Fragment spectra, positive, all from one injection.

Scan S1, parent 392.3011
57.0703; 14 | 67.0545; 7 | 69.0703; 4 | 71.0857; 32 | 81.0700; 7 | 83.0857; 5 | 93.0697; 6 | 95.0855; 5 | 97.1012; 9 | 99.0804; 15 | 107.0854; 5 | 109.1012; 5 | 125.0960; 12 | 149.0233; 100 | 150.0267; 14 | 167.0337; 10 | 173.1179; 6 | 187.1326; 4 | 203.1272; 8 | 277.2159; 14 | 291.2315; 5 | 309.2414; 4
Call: Best ion formula, uncertain: C20H42NO6+. This scan alone may not settle the call. RT = 4.2 min

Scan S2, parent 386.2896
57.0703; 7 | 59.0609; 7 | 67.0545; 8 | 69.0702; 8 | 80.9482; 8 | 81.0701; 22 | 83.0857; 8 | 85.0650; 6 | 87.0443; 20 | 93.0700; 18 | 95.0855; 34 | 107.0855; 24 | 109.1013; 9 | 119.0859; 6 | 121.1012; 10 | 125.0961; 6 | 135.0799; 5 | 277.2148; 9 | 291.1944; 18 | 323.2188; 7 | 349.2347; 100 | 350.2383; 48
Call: Best ion formula, uncertain: C21H40NO5+. This scan alone may not settle the call. RT = 4.2 min

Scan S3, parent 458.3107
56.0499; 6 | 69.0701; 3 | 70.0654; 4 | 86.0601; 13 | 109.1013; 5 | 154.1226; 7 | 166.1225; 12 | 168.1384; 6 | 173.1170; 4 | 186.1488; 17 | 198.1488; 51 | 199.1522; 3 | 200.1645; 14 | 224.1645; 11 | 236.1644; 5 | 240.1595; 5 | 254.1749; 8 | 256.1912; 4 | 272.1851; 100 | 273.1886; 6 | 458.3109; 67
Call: Likely formula C24H43NO7 ([M+H]+, ion C24H44NO7+). Estimated probability 0.75. RT = 4.2 min.
Structure candidates for C24H43NO7 [M+H]+, most likely first: 38% O=C(C=CCCCCCCCO)NC(CO)(CO)COC(=O)C=CCCCCCCCO; 62% not listed
Fragment ions: 458.3109: precursor; 272.1851: C14H26NO4+; 256.1912: C14H26NO3+; 254.1749: C14H24NO3+; 240.1595: C13H22NO3+; 236.1644: C14H22NO2+; 224.1645: C13H22NO2+; 200.1645: C11H22NO2+; 198.1488: C11H20NO2+; 186.1488: C10H20NO2+; 173.1170: C9H17O3+; 168.1384: C10H18NO+; 166.1225: C10H16NO+; 154.1226: C9H16NO+; 109.1013: C8H13+; 86.0601: C4H8NO+; 56.0499: C3H6N+

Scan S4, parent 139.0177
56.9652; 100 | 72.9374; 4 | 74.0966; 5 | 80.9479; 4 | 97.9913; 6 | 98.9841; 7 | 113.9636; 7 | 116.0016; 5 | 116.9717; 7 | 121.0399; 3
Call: Reads as inorganic or metal-containing ion. Estimated probability 0.80. RT = 4.2 min

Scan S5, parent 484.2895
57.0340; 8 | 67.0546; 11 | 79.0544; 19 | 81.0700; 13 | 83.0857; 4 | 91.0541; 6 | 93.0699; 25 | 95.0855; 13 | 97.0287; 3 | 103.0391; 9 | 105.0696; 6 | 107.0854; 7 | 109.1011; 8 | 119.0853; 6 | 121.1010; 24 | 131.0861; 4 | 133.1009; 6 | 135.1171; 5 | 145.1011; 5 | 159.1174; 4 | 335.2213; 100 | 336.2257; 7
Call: Likely formula C25H38O8 ([M+NH4]+, ion C25H42NO8+). Estimated probability 0.77. RT = 4.2 min.
Fragment ions: 335.2213: C20H31O4+; 145.1011: C11H13+; 135.1171: C10H15+; 133.1009: C10H13+; 121.1010: C9H13+; 119.0853: C9H11+; 109.1011: C8H13+; 107.0854: C8H11+; 105.0696: C8H9+; 103.0391: C4H7O3+; 95.0855: C7H11+; 93.0699: C7H9+; 91.0541: C7H7+; 81.0700: C6H9+; 79.0544: C6H7+; 67.0546: C5H7+; 57.0340: C3H5O+

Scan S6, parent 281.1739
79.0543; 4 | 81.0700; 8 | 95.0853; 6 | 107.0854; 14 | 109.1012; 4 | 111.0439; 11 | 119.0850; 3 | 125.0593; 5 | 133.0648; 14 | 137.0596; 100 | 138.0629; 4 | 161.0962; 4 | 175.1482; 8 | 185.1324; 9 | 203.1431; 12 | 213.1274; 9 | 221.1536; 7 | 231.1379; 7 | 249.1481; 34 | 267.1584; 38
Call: Likely formula C16H24O4 ([M+H]+, ion C16H25O4+). Estimated probability 0.86. RT = 4.2 min.
Fragment ions: 267.1584: C15H23O4+; 249.1481: C15H21O3+; 231.1379: C15H19O2+; 221.1536: C14H21O2+; 213.1274: C15H17O+; 203.1431: C14H19O+; 185.1324: C14H17+; 175.1482: C13H19+; 137.0596: C8H9O2+; 133.0648: C9H9O+; 125.0593: C7H9O2+; 111.0439: C6H7O2+; 107.0854: C8H11+; 95.0853: C7H11+; 81.0700: C6H9+; 79.0543: C6H7+

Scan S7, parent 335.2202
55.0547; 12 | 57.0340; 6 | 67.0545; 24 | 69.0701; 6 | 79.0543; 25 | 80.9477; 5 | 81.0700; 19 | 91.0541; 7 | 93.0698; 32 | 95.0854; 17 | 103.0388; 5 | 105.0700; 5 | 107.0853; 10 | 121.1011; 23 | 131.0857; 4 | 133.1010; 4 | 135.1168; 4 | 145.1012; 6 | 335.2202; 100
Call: Best ion formula, uncertain: C18H32NaO4+. Estimated probability 0.76. RT = 4.2 min.
Fragment ions: 335.2202: precursor; 145.1012: C11H13+; 135.1168: C10H15+; 133.1010: C10H13+; 131.0857: C10H11+; 121.1011: C9H13+; 107.0853: C8H11+; 105.0700: C8H9+; 103.0388: C4H7O3+; 95.0854: C7H11+; 93.0698: C7H9+; 91.0541: C7H7+; 81.0700: C6H9+; 79.0543: C6H7+; 69.0701: C5H9+; 67.0545: C5H7+; 57.0340: C3H5O+; 55.0547: C4H7+

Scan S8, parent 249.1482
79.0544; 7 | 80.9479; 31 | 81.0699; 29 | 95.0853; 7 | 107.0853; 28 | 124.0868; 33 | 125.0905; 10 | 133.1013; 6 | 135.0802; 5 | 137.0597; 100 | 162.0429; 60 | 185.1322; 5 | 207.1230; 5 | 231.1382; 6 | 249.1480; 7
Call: Likely formula C15H20O3 ([M+H]+, ion C15H21O3+). Estimated probability 0.86. RT = 4.2 min.
Structure candidates for C15H20O3 [M+H]+, most likely first: 18% Atractylenolide III, C=C1CCCC2(C)CC3(O)OC(=O)C(C)=C3CC12; 82% not listed
Fragment ions: 249.1480: precursor; 231.1382: C15H19O2+; 185.1322: C14H17+; 137.0597: C8H9O2+; 135.0802: C9H11O+; 133.1013: C10H13+; 107.0853: C8H11+; 95.0853: C7H11+; 81.0699: C6H9+; 79.0544: C6H7+

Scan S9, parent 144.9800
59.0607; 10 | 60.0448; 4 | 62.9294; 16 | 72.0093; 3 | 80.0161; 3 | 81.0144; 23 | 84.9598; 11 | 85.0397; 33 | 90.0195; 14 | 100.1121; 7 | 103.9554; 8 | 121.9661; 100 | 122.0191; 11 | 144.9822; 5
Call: Mass differences fit C2H4O2 to 84.9598. RT = 4.2 min

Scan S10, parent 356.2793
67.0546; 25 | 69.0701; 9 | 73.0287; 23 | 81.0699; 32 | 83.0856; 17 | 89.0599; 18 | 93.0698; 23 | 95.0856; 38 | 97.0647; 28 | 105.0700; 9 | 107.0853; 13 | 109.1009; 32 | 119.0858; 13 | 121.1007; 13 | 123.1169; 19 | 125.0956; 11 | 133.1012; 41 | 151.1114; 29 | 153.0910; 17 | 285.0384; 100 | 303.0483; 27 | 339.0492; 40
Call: The ion is C20H38NO4+. Estimated probability 0.93. RT = 4.3 min.
Fragment ions: 153.0910: C9H13O2+; 151.1114: C10H15O+; 133.1012: C10H13+; 125.0956: C8H13O+; 123.1169: C9H15+; 121.1007: C9H13+; 119.0858: C9H11+; 109.1009: C8H13+; 107.0853: C8H11+; 105.0700: C8H9+; 97.0647: C6H9O+; 95.0856: C7H11+; 93.0698: C7H9+; 83.0856: C6H11+; 81.0699: C6H9+; 73.0287: C3H5O2+; 69.0701: C5H9+; 67.0546: C5H7+

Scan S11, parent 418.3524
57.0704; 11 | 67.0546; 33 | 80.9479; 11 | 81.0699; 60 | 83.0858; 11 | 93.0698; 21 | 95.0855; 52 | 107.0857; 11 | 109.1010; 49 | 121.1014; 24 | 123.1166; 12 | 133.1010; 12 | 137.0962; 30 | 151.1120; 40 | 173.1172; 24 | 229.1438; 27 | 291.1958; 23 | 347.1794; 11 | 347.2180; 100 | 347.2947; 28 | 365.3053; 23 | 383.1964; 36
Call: Fragments with one fitting formula: 133.1010 C10H13+, 123.1166 C9H15+, 121.1014 C9H13+, 109.1010 C8H13+, 107.0857 C8H11+, 95.0855 C7H11+, 93.0698 C7H9+, 83.0858 C6H11+, 81.0699 C6H9+, 67.0546 C5H7+, 57.0704 C4H9+. RT = 4.3 min

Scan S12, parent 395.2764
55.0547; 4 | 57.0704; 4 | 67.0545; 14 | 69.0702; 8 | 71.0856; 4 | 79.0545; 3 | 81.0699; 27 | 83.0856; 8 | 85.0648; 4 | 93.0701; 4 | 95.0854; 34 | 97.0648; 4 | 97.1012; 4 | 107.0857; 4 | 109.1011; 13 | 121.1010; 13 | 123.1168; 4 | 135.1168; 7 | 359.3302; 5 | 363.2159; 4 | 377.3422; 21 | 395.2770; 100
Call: Best ion formula, uncertain: C23H39O5+. This scan alone may not settle the call. Estimated probability 0.78. RT = 4.3 min.
Fragment ions: 395.2770: precursor; 135.1168: C10H15+; 123.1168: C9H15+; 121.1010: C9H13+; 109.1011: C8H13+; 107.0857: C8H11+; 97.1012: C7H13+; 97.0648: C6H9O+; 95.0854: C7H11+; 93.0701: C7H9+; 85.0648: C5H9O+; 83.0856: C6H11+; 81.0699: C6H9+; 79.0545: C6H7+; 71.0856: C5H11+; 69.0702: C5H9+; 67.0545: C5H7+; 57.0704: C4H9+; 55.0547: C4H7+

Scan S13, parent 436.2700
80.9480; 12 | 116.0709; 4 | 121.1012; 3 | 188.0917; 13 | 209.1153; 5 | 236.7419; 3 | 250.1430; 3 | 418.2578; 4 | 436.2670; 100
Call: Best ion formula, uncertain: C24H38NO6+. This scan alone may not settle the call. Estimated probability 0.51. RT = 4.3 min.
Fragment ions: 436.2670: precursor; 418.2578: C24H36NO5+; 250.1430: C14H20NO3+; 188.0917: C8H14NO4+; 121.1012: C9H13+

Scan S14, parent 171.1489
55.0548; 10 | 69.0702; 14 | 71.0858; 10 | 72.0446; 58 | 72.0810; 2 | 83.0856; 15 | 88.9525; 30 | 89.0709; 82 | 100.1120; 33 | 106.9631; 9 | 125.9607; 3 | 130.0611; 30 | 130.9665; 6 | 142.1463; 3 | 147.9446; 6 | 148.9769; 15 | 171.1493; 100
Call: Likely formula C9H18N2O ([M+H]+, ion C9H19N2O+). Estimated probability 0.88. RT = 4.3 min.
Structure candidates for C9H18N2O [M+H]+, most likely first: 32% 3-Cyclohexyl-1,1-dimethylurea, CN(C)C(=O)NC1CCCCC1; 4% 1-Cyclohexyl-3-ethylurea, CCNC(=O)NC1CCCCC1; 64% not listed
Fragment ions: 171.1493: precursor; 100.1120: C6H14N+; 89.0709: C3H9N2O+; 83.0856: C6H11+; 72.0446: C3H6NO+; 71.0858: C5H11+; 69.0702: C5H9+; 55.0548: C4H7+

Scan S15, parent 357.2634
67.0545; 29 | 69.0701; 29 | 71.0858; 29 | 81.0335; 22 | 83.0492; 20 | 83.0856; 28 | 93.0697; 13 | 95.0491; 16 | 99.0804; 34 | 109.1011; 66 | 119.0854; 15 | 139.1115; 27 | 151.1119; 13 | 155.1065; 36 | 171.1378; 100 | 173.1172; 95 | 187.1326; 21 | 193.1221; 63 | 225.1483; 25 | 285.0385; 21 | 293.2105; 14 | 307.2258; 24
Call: Ranked ion formulas (unconfirmed): C20H37O5+ 0.72. The first would be C20H36O5 as [M+H]+. Under C20H37O5+: peaks explained: 307.2258 C19H31O3+, 293.2105 C18H29O3+, 225.1483 C13H21O3+, 193.1221 C12H17O2+, 187.1326 C10H19O3+, 173.1172 C9H17O3+, 171.1378 C10H19O2+, 155.1065 C9H15O2+, 151.1119 C10H15O+, 139.1115 C9H15O+, 119.0854 C9H11+, 109.1011 C8H13+, 99.0804 C6H11O+, 95.0491 C6H7O+, 93.0697 C7H9+, 83.0856 C6H11+, 83.0492 C5H7O+, 81.0335 C5H5O+, 71.0858 C5H11+, 69.0701 C5H9+, 67.0545 C5H7+. RT = 4.3 min

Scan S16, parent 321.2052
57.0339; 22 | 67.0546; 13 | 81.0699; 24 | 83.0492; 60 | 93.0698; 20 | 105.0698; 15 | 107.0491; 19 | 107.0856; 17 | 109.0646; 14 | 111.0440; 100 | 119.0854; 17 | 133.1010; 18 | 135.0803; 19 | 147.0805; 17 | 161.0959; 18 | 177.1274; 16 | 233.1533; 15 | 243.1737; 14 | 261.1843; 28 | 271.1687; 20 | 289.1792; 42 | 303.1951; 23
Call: A weak lead: FA 18:5;O2 methyl ester, C19H28O4, [M+H]+. Estimated probability 0.55. RT = 4.3 min.
Fragment ions: 303.1951: C19H27O3+; 289.1792: C18H25O3+; 271.1687: C18H23O2+; 261.1843: C17H25O2+; 243.1737: C17H23O+; 233.1533: C15H21O2+; 177.1274: C12H17O+; 161.0959: C11H13O+; 147.0805: C10H11O+; 135.0803: C9H11O+; 133.1010: C10H13+; 119.0854: C9H11+; 111.0440: C6H7O2+; 109.0646: C7H9O+; 107.0856: C8H11+; 107.0491: C7H7O+; 105.0698: C8H9+; 93.0698: C7H9+; 83.0492: C5H7O+; 81.0699: C6H9+; 67.0546: C5H7+; 57.0339: C3H5O+

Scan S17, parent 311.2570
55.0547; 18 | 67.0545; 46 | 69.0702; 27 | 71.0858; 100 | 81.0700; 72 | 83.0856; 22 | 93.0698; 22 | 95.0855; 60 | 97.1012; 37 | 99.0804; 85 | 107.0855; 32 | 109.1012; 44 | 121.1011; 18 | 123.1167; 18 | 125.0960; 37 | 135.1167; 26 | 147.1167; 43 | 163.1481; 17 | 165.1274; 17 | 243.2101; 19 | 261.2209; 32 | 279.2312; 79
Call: A weak lead: FA 18:2;O methyl ester, C19H34O3, [M+H]+. Estimated probability 0.66. RT = 4.3 min.
Fragment ions: 279.2312: C18H31O2+; 261.2209: C18H29O+; 243.2101: C18H27+; 165.1274: C11H17O+; 163.1481: C12H19+; 147.1167: C11H15+; 135.1167: C10H15+; 125.0960: C8H13O+; 123.1167: C9H15+; 121.1011: C9H13+; 109.1012: C8H13+; 107.0855: C8H11+; 99.0804: C6H11O+; 97.1012: C7H13+; 95.0855: C7H11+; 93.0698: C7H9+; 83.0856: C6H11+; 81.0700: C6H9+; 71.0858: C5H11+; 69.0702: C5H9+; 67.0545: C5H7+; 55.0547: C4H7+

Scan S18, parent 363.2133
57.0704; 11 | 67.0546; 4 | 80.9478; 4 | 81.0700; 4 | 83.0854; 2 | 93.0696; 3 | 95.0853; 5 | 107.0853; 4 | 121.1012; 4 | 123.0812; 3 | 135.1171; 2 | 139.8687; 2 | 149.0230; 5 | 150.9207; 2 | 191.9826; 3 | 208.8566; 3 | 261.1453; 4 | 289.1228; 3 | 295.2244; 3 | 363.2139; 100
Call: Likely formula C19H32O5 ([M+Na]+, ion C19H32NaO5+). This scan alone may not settle the call. Estimated probability 0.87. RT = 4.4 min.
Fragment ions: 363.2139: precursor; 261.1453: C14H22NaO3+; 149.0230: C8H5O3+; 135.1171: C10H15+; 123.0812: C8H11O+; 121.1012: C9H13+; 107.0853: C8H11+; 95.0853: C7H11+; 93.0696: C7H9+; 83.0854: C6H11+; 81.0700: C6H9+; 67.0546: C5H7+; 57.0704: C4H9+

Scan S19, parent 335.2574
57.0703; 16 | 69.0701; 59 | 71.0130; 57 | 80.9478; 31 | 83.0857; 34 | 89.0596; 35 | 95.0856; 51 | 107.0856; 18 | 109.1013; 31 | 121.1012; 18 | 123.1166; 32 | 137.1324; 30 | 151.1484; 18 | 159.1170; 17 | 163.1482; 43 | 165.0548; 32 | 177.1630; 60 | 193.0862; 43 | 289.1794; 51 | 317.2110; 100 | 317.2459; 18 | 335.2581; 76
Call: Best ion formula, uncertain: C21H35O3+. Estimated probability 0.80. RT = 4.4 min.
Fragment ions: 335.2581: precursor; 317.2459: C21H33O2+; 193.0862: C11H13O3+; 177.1630: C13H21+; 165.0548: C9H9O3+; 163.1482: C12H19+; 159.1170: C12H15+; 151.1484: C11H19+; 137.1324: C10H17+; 123.1166: C9H15+; 121.1012: C9H13+; 109.1013: C8H13+; 107.0856: C8H11+; 95.0856: C7H11+; 83.0857: C6H11+; 71.0130: C3H3O2+; 69.0701: C5H9+; 57.0703: C4H9+

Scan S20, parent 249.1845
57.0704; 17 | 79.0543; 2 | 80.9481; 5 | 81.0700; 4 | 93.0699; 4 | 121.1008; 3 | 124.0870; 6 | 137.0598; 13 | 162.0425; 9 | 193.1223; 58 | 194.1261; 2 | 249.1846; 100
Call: Likely 3',5'-Bis(tert-butyl)-4'-hydroxyacetophenone, CC(=O)c1cc(C(C)(C)C)c(O)c(C(C)(C)C)c1 (C16H24O2, [M+H]+). Estimated probability 0.72. RT = 4.4 min.
Structure candidates for C16H24O2 [M+H]+, most likely first: 72% 3',5'-Bis(tert-butyl)-4'-hydroxyacetophenone, CC(=O)c1cc(C(C)(C)C)c(O)c(C(C)(C)C)c1; 3% 1-(3,5-ditert-butyl-2-hydroxyphenyl)ethanone, CC(=O)c1cc(C(C)(C)C)cc(C(C)(C)C)c1O; 3% 7-tert-butyl-2,2,8-trimethyl-3,4-dihydrochromen-6-ol, Cc1c2c(cc(O)c1C(C)(C)C)CCC(C)(C)O2; 22% not listed
Fragment ions: 249.1846: precursor; 193.1223: C12H17O2+ (piece *c1cc(C(C)=O)cc(C(C)(C)C)c1O); 137.0598: C8H9O2+; 121.1008: C9H13+; 93.0699: C7H9+; 81.0700: C6H9+; 57.0704: C4H9+ (piece *C(C)(C)C)

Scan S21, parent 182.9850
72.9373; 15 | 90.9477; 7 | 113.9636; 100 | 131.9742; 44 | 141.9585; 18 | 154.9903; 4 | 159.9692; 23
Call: Reads as inorganic or metal-containing ion. Estimated probability 0.80. RT = 4.4 min

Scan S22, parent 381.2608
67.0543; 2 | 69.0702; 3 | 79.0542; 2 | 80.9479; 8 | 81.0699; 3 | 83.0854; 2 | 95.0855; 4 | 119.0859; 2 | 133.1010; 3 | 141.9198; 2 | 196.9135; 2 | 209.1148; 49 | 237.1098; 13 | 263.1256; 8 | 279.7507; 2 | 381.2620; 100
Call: Best ion formula, uncertain: C22H37O5+. This scan alone may not settle the call. RT = 4.4 min

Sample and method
Source given for the study: environmental samples
Acquired on: Q Exactive
Preparation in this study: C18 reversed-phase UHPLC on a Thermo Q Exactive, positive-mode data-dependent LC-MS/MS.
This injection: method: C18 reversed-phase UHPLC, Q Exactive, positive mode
Title: EMP 500 Metabolomics
Tags: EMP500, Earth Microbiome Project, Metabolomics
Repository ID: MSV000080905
